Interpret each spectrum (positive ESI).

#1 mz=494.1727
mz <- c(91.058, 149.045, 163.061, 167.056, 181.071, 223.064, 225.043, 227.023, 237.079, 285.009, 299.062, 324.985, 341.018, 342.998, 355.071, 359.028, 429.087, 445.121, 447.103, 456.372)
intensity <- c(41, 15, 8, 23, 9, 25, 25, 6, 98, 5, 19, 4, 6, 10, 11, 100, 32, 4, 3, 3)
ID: Likely siloxane background ion. Estimated probability 0.95. It comes off at 677 s.

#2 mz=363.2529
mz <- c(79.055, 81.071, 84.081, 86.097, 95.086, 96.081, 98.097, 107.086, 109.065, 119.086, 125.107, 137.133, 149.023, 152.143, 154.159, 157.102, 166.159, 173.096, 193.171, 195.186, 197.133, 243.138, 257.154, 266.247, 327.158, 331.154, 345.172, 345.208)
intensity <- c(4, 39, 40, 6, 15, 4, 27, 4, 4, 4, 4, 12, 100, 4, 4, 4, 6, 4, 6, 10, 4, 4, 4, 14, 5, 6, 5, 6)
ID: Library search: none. No formula scored well. By mass alone: 166.159 C11H20N+, 149.023 C8H5O3+, 137.133 C10H17+, 98.097 C6H12N+, 95.086 C7H11+, 86.097 C5H12N+, 84.081 C5H10N+, 81.071 C6H9+. Possible markers: 149.023 (phthalate), 84.081 (lysine or pipecolate immonium). It comes off at 538 s.

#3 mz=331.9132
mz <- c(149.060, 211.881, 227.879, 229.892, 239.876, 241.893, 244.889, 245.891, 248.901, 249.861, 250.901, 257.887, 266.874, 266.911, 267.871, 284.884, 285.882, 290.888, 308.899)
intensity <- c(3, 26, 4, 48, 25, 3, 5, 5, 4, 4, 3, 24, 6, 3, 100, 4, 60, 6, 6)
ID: Likely inorganic or metal-containing ion. Estimated probability 0.80. It comes off at 787 s.

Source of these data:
Acquired on: Q Exactive
Preparation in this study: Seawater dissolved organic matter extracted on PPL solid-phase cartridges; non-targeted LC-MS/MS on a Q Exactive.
Run type: pooled QC
Project: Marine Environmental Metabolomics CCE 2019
